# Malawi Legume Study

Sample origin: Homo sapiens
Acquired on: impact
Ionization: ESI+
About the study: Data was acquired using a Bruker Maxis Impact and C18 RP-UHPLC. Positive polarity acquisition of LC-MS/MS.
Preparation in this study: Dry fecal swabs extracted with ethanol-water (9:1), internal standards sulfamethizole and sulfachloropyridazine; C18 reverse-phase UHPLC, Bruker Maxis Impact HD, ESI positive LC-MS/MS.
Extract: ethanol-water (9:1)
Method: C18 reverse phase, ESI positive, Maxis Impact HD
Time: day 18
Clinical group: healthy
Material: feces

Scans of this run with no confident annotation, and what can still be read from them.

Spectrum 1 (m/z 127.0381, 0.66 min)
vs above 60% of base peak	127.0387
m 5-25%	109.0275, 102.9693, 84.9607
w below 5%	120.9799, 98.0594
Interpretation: Reads as inorganic or metal-containing ion.

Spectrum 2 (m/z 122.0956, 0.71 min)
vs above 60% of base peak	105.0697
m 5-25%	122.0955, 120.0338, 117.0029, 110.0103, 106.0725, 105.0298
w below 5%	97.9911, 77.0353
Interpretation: Precursor loses NH3 to 105.0697. Low-mass fragments fit 105.0697 C8H9+. Formula: undetermined. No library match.

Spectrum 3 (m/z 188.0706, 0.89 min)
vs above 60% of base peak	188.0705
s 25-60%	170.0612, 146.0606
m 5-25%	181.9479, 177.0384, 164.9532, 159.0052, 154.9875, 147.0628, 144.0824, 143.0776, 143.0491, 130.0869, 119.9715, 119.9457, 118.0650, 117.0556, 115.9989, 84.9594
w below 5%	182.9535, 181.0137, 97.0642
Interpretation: The ion is C11H10NO2+.

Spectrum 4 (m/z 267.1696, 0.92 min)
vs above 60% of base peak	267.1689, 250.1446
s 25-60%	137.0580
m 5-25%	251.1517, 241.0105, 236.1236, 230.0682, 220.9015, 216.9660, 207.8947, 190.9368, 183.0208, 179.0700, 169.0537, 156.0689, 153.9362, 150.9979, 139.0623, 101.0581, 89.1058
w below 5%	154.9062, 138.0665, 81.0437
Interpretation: Tentatively COc1cc(CCC(=O)NCCCCN)ccc1O (C14H22N2O3, [M+H]+). Class: Phenols.
Candidates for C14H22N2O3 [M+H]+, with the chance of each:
0.64 COc1cc(CCC(=O)NCCCCN)ccc1O
0.36 other
Assigned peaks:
m/z 179.0700 C10H11O3+
m/z 250.1446 C14H20NO3+
m/z 251.1517 C14H21NO3+•
m/z 267.1689 precursor

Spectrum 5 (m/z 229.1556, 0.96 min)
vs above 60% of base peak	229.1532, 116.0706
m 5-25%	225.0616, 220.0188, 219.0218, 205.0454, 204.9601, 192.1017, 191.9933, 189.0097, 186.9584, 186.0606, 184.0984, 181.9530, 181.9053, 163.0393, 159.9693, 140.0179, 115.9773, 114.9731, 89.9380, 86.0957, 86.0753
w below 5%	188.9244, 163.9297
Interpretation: Likely formula C11H20N2O3 ([M+H]+, ion C11H21N2O3+). Class: Carboxylic acids and derivatives. This scan alone may not settle the call.
Candidates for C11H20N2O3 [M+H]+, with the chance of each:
0.17 H-Ile-Pro-OH, CCC(C)C(N)C(=O)N1CCCC1C(=O)O
0.06 Leucylproline, CC(C)CC(N)C(=O)N1CCCC1C(=O)O
0.77 other
Assigned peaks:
m/z 86.0957 C5H12N+
m/z 116.0706 C5H10NO2+
m/z 229.1532 precursor

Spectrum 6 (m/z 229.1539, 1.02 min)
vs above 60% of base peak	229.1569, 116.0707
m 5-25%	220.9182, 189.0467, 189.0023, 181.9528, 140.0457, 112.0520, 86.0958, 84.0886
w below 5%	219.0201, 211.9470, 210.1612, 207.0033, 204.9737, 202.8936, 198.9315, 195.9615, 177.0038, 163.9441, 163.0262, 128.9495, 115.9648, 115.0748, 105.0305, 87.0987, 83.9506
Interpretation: Low-mass fragments fit 116.0707 C5H10NO2+, 86.0958 C5H12N+. Possible markers: 86.0958 (leucine or isoleucine immonium). Formula: undetermined. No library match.

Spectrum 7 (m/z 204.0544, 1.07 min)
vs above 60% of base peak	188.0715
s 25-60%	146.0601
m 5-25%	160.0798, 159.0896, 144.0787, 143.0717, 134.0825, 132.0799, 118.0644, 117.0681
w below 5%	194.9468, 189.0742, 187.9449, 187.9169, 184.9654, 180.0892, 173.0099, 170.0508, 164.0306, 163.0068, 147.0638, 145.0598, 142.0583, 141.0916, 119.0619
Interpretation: Likely calcium adduct ion: CaC6H14NO4+.

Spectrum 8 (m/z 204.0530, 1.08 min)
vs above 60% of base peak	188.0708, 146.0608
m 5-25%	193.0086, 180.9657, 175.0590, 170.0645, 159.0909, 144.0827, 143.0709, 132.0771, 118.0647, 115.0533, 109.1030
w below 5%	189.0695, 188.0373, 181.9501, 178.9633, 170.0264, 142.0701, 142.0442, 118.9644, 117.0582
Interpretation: Likely calcium adduct ion: CaC6H14NO4+.

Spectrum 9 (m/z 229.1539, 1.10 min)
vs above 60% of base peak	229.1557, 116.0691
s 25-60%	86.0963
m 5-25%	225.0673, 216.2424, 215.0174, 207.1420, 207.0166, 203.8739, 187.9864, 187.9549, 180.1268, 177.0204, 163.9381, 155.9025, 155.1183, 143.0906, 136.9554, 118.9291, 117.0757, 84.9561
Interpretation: Tentative composition C11H21N2O3+. This scan alone may not settle the call.

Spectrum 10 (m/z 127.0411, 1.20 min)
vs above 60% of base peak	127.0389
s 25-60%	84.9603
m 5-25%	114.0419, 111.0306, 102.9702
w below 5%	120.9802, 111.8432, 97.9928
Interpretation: Reads as inorganic or metal-containing ion. This scan alone may not settle the call.

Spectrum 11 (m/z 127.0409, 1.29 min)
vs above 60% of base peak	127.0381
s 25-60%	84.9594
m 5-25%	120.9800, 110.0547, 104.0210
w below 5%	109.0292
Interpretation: Reads as inorganic or metal-containing ion. This scan alone may not settle the call.

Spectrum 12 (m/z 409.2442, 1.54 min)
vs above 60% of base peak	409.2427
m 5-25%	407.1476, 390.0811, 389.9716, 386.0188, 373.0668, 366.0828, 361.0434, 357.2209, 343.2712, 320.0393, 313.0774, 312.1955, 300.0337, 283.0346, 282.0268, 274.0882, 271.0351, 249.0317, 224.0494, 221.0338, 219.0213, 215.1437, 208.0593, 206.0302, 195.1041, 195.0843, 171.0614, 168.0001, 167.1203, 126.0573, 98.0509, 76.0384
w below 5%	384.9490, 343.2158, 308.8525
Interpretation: The ion is C20H33N4O5+. This scan alone may not settle the call.

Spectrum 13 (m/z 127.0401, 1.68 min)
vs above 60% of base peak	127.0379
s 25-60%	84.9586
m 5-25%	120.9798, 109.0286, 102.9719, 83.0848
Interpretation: Reads as inorganic or metal-containing ion.

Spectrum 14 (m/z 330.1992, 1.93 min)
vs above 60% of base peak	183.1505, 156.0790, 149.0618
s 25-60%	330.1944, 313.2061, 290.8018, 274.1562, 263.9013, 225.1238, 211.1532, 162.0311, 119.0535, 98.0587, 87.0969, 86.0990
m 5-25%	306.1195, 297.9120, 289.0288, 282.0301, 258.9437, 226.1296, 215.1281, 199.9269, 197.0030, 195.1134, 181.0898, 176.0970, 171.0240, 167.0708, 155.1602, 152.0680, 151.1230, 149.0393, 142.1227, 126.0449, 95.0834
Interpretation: Low-mass fragments fit 151.1230 C9H15N2+, 142.1227 C8H16NO+. Formula: undetermined. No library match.

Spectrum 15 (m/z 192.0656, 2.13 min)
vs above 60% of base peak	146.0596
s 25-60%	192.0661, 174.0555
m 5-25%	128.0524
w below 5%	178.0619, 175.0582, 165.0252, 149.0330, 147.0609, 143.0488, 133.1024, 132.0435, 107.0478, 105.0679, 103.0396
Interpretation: Likely formula C10H9NO3 ([M+H]+, ion C10H10NO3+). This scan alone may not settle the call.
Candidates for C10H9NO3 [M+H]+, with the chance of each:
0.35 (2-oxo-2,3-dihydro-1H-indol-3-yl)acetic acid, O=C(O)CC1C(O)=Nc2ccccc21
0.65 other
Assigned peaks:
m/z 146.0596 C9H8NO+
m/z 174.0555 C10H8NO2+
m/z 192.0661 precursor

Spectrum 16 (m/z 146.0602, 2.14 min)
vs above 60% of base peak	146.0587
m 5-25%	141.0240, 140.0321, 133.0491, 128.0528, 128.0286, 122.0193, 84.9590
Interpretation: Tentative composition C9H8NO+. Possibly formed in the source.
